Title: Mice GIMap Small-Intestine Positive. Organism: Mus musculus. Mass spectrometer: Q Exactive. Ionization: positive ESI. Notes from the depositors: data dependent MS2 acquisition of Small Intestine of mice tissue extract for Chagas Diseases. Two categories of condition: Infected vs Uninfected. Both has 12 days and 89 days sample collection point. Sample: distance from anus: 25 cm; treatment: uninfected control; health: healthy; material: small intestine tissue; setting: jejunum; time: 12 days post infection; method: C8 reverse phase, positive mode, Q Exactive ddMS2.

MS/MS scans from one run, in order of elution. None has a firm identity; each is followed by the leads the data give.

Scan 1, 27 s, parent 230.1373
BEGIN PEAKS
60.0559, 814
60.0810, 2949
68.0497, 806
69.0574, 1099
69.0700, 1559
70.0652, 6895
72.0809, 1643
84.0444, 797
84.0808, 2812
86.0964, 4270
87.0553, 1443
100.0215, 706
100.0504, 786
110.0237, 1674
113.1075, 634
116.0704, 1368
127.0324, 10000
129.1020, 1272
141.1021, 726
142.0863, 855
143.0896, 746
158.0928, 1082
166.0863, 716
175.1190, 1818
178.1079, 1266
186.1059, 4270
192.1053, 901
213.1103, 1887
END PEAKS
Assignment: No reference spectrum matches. No confident formula. Neutral losses: NH3 to 213.1103, C6H10O4 to 84.0808. Low-mass fragments fit 142.0863 C7H12NO2+, 116.0704 C5H10NO2+, 113.1075 C6H13N2+, 86.0964 C5H12N+, 84.0808 C5H10N+, 84.0444 C4H6NO+, 72.0809 C4H10N+, 70.0652 C4H8N+, 69.0700 C5H9+, 68.0497 C4H6N+, 60.0810 C3H10N+.

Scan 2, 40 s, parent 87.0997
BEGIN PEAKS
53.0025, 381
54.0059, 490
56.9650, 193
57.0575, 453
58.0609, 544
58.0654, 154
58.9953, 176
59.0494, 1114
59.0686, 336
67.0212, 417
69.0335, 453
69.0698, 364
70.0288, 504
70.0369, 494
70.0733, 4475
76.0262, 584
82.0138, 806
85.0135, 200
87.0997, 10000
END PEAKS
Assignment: Ion formula C5H12N+; adduct and structure open. What was isolated is the M+1 isotope of that ion.

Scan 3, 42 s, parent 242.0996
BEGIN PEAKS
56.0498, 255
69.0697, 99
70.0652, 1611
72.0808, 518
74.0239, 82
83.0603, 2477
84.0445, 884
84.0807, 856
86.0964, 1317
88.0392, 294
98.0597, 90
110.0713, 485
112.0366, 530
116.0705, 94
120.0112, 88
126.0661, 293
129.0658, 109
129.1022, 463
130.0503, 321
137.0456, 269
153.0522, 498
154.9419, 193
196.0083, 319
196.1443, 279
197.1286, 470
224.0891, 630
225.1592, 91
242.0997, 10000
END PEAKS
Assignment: Ion formula C9H17NNaO5+; adduct and structure open. Estimated probability 0.99.
Annotated peaks: m/z 56.0498 C3H6N+; m/z 70.0652 C4H8N+; m/z 72.0808 C4H10N+; m/z 84.0445 C4H6NO+; m/z 84.0807 C5H10N+; m/z 86.0964 C5H12N+; m/z 88.0392 C3H6NO2+; m/z 112.0366 C3H7NNaO2+; m/z 130.0503 C5H8NO3+; m/z 153.0522 C6H10NaO3+ (loss of C3H7NO2); m/z 224.0891 C9H15NNaO4+ (loss of H2O); m/z 242.0997 C9H17NNaO5+ (precursor)

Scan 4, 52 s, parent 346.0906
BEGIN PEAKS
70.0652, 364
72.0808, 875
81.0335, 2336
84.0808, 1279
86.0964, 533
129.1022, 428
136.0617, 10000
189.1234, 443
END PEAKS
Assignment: Tentatively COP(=O)(O)OCC1OC(n2cnc3c(N)ncnc32)CC1O or a related isomer (C11H16N5O6P, [M+H]+). Class: Purine nucleotides. Estimated probability 0.51.
Annotated peaks: m/z 72.0808 C4H10N+; m/z 81.0335 C5H5O+; m/z 84.0808 C5H10N+; m/z 86.0964 C5H12N+; m/z 129.1022 C6H13N2O+; m/z 136.0617 C5H6N5+; m/z 189.1234 C8H17N2O3+
Chance of each structure for C11H16N5O6P [M+H]+: COP(=O)(O)OCC1OC(n2cnc3c(N)ncnc32)CC1O 0.14; COC1CC(n2cnc3c(N)ncnc32)OC1COP(=O)(O)O 0.13; none of these 0.73

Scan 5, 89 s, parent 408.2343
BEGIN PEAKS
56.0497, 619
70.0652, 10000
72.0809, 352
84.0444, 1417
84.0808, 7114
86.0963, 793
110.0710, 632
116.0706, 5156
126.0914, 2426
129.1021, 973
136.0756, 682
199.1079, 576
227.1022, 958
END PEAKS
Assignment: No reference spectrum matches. No confident formula. Low-mass fragments fit 136.0756 C8H10NO+, 129.1021 C6H13N2O+, 126.0914 C7H12NO+, 116.0706 C5H10NO2+, 110.0710 C5H8N3+, 86.0963 C5H12N+, 84.0808 C5H10N+, 84.0444 C4H6NO+, 70.0652 C4H8N+, 56.0497 C3H6N+.

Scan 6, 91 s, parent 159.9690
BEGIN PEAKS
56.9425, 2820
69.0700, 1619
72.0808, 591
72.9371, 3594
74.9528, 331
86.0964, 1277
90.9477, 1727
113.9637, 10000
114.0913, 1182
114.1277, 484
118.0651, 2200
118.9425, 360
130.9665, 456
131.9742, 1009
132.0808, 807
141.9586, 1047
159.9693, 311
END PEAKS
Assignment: Likely inorganic or metal-containing ion. Estimated probability 0.80.

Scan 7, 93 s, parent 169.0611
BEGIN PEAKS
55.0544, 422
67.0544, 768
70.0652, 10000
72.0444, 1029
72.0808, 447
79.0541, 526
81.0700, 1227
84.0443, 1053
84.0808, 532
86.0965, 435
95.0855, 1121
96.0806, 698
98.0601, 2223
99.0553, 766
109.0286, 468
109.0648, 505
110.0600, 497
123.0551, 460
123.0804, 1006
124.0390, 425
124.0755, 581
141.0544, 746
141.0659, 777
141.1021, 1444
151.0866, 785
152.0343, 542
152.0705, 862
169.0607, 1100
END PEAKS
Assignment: Ion formula probably C7H9N2O3+. Estimated probability 0.66.
Annotated peaks: m/z 55.0544 C4H7+; m/z 67.0544 C5H7+; m/z 70.0652 C4H8N+ (loss of C3HNO3); m/z 72.0444 C3H6NO+ (loss of C4H3NO2); m/z 79.0541 C6H7+ (loss of CH2N2O3); m/z 81.0700 C6H9+ (loss of CN2O3); m/z 84.0443 C4H6NO+ (loss of C3H3NO2); m/z 98.0601 C5H8NO+ (loss of C2HNO2); m/z 99.0553 C4H7N2O+ (loss of C3H2O2); m/z 109.0286 C6H5O2+ (loss of CH4N2O); m/z 110.0600 C6H8NO+ (loss of CHNO2); m/z 123.0551 C6H7N2O+ (loss of CH2O2); m/z 124.0390 C6H6NO2+ (loss of CH3NO); m/z 141.0659 C6H9N2O2+ (loss of CO); m/z 152.0343 C7H6NO3+ (loss of NH3); m/z 169.0607 C7H9N2O3+ (precursor)

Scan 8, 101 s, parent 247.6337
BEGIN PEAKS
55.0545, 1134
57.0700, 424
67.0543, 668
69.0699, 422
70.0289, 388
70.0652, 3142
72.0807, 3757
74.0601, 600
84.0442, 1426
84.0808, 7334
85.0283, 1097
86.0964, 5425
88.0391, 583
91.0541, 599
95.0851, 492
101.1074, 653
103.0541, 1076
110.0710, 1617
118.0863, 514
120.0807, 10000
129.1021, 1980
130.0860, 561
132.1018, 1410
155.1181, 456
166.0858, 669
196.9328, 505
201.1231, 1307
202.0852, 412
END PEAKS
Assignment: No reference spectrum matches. No confident formula.

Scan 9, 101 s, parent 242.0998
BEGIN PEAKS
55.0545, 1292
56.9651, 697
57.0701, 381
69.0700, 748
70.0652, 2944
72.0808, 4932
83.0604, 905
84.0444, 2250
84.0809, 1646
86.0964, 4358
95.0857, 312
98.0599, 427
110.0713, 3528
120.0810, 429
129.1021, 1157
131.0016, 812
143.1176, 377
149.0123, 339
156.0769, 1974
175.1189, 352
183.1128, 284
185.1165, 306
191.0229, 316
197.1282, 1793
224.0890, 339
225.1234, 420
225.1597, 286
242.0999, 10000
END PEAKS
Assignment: Tentatively pantothenic acid, CC(C)(CO)C(O)C(=O)NCCC(=O)O (C9H17NO5, [M+Na]+). Estimated probability 0.64.
Annotated peaks: m/z 55.0545 C4H7+; m/z 57.0701 C4H9+; m/z 69.0700 C5H9+; m/z 70.0652 C4H8N+; m/z 72.0808 C4H10N+; m/z 84.0444 C4H6NO+; m/z 84.0809 C5H10N+; m/z 86.0964 C5H12N+; m/z 95.0857 C7H11+; m/z 98.0599 C5H8NO+; m/z 120.0810 C8H10N+; m/z 224.0890 C9H15NNaO4+ (loss of H2O); m/z 242.0999 C9H17NNaO5+ (precursor)
Chance of each structure for C9H17NO5 [M+Na]+: pantothenic acid, CC(C)(CO)C(O)C(=O)NCCC(=O)O 0.64; none of these 0.36

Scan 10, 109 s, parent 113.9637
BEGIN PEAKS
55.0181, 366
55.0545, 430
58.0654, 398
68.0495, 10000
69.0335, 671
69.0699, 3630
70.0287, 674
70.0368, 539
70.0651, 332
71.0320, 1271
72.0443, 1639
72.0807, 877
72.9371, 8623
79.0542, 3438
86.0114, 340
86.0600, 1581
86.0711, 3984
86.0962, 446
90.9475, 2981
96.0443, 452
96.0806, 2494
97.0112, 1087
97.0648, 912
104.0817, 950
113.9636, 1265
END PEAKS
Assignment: Probably not a sample metabolite as such: iron adduct ion, FeC2H4NO+. Estimated probability 0.97.

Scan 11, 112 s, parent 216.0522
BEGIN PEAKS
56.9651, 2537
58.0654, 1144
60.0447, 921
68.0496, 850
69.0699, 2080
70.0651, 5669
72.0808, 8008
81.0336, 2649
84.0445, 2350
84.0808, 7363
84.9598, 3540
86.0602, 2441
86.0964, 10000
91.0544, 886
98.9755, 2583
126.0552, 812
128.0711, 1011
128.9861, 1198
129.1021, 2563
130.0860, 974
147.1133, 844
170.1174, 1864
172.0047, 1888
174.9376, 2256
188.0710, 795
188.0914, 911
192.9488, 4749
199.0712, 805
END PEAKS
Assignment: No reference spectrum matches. No confident formula. Low-mass fragments fit 128.0711 C6H10NO2+, 126.0552 C6H8NO2+, 86.0602 C4H8NO+, 84.0808 C5H10N+, 84.0445 C4H6NO+, 81.0336 C5H5O+, 72.0808 C4H10N+, 70.0651 C4H8N+, 69.0699 C5H9+, 68.0496 C4H6N+, 60.0447 C2H6NO+, 58.0654 C3H8N+.

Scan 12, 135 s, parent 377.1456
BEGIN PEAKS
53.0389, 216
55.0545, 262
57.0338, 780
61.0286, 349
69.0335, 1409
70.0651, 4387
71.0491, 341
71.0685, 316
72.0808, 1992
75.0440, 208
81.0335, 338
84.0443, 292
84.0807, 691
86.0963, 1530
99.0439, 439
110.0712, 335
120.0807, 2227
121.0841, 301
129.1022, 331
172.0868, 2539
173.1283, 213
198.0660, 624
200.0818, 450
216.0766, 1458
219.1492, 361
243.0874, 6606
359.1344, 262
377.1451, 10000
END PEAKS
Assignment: [M+H]+ of C17H20N4O6, probably Riboflavin, Cc1cc2nc3c(=O)[nH]c(=O)nc-3n(CC(O)C(O)C(O)CO)c2cc1C. Class: Pteridines and derivatives. Estimated probability 0.89.
Annotated peaks: m/z 57.0338 C3H5O+; m/z 61.0286 C2H5O2+; m/z 69.0335 C4H5O+; m/z 70.0651 C4H8N+; m/z 71.0491 C4H7O+; m/z 72.0808 C4H10N+; m/z 81.0335 C5H5O+; m/z 84.0443 C4H6NO+; m/z 84.0807 C5H10N+; m/z 86.0963 C5H12N+; m/z 99.0439 C5H7O2+; m/z 110.0712 C5H8N3+; m/z 120.0807 C8H10N+; m/z 129.1022 C6H13N2O+; m/z 172.0868 C10H10N3+; m/z 198.0660 C11H8N3O+; m/z 200.0818 C11H10N3O+; m/z 216.0766 C11H10N3O2+; m/z 219.1492 C13H19N2O+; m/z 243.0874 C12H11N4O2+; m/z 377.1451 C17H21N4O6+ (precursor)
Chance of each structure for C17H20N4O6 [M+H]+: Riboflavin, Cc1cc2nc3c(=O)[nH]c(=O)nc-3n(CC(O)C(O)C(O)CO)c2cc1C 0.89; none of these 0.11

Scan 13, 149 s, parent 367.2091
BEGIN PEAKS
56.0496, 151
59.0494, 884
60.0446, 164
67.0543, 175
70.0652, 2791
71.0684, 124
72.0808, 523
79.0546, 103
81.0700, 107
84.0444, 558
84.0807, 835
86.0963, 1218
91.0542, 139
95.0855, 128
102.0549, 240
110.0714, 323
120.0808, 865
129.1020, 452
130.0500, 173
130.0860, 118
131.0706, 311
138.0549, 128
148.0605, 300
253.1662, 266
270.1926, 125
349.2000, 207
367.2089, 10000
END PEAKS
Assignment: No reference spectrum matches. Ranked ion formulas (unconfirmed): C16H27N6O4+ (score 0.10, explains 97%). Low-mass fragments fit 148.0605 C5H10NO4+, 131.0706 C6H11O3+, 130.0500 C5H8NO3+, 129.1020 C6H13N2O+, 120.0808 C8H10N+, 110.0714 C5H8N3+, 102.0549 C4H8NO2+, 86.0963 C5H12N+, 84.0807 C5H10N+, 84.0444 C4H6NO+, 72.0808 C4H10N+, 70.0652 C4H8N+, 67.0543 C5H7+, 60.0446 C2H6NO+, 59.0494 C3H7O+, 56.0496 C3H6N+.

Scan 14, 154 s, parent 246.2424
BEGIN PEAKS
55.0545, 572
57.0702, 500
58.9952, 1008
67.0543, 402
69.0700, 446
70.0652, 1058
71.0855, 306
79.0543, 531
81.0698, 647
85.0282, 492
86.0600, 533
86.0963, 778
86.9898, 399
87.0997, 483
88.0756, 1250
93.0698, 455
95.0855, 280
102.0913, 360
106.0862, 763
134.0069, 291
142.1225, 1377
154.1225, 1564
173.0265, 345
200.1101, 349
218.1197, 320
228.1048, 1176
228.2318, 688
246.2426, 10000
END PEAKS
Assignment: Ion formula C14H32NO2+; adduct and structure open. Estimated probability 1.00.
Annotated peaks: m/z 55.0545 C4H7+; m/z 57.0702 C4H9+; m/z 67.0543 C5H7+; m/z 69.0700 C5H9+; m/z 71.0855 C5H11+; m/z 79.0543 C6H7+; m/z 81.0698 C6H9+; m/z 93.0698 C7H9+; m/z 95.0855 C7H11+; m/z 228.2318 C14H30NO+ (loss of H2O); m/z 246.2426 C14H32NO2+ (precursor)

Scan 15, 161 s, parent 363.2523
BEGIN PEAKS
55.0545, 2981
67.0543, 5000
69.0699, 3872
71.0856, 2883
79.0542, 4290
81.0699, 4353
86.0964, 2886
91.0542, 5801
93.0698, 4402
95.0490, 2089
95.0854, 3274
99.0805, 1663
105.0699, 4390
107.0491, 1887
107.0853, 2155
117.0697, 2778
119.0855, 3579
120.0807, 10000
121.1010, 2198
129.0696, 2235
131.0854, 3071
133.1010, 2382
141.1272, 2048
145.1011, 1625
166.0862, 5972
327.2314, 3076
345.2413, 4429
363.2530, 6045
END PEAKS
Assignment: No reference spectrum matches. No confident formula. Neutral losses: H2O to 345.2413, 2 H2O to 327.2314. Low-mass fragments fit 145.1011 C11H13+, 141.1272 C9H17O+, 133.1010 C10H13+, 131.0854 C10H11+, 129.0696 C10H9+, 121.1010 C9H13+, 120.0807 C8H10N+, 119.0855 C9H11+, 117.0697 C9H9+, 107.0853 C8H11+, 107.0491 C7H7O+, 105.0699 C8H9+, 99.0805 C6H11O+, 95.0854 C7H11+, 95.0490 C6H7O+, 93.0698 C7H9+, 91.0542 C7H7+, 86.0964 C5H12N+, 81.0699 C6H9+, 79.0542 C6H7+, 71.0856 C5H11+, 69.0699 C5H9+, 67.0543 C5H7+, 55.0545 C4H7+.

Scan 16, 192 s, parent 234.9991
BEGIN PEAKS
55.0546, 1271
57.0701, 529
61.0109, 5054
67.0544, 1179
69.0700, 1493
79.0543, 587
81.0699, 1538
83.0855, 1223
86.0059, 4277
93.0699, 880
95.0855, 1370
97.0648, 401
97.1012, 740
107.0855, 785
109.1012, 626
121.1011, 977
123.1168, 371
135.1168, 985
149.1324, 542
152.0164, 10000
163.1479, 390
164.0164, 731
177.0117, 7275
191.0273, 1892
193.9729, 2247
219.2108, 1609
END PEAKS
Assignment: C10H7N2OS2+; most likely C10H6N2OS2 as [M+H]+. No structure assigned.

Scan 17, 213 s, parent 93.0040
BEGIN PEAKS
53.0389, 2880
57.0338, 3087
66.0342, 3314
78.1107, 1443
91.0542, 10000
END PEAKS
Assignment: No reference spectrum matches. No confident formula.

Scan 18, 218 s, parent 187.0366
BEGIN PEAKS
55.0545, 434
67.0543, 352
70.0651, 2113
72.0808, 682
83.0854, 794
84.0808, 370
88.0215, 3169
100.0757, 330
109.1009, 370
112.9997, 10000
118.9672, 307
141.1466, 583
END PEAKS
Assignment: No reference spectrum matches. No confident formula. Low-mass fragments fit 70.0651 C4H8N+.

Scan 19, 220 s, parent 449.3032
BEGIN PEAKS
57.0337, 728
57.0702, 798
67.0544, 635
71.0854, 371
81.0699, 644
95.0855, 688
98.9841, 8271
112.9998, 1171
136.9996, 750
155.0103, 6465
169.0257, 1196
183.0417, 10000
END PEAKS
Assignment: Ion formula probably C23H46O6P+. Estimated probability 0.74.
Annotated peaks: m/z 57.0337 C3H5O+; m/z 57.0702 C4H9+; m/z 67.0544 C5H7+; m/z 81.0699 C6H9+; m/z 95.0855 C7H11+; m/z 98.9841 H4O4P+; m/z 112.9998 CH6O4P+; m/z 136.9996 C3H6O4P+; m/z 155.0103 C3H8O5P+; m/z 169.0257 C4H10O5P+; m/z 183.0417 C5H12O5P+
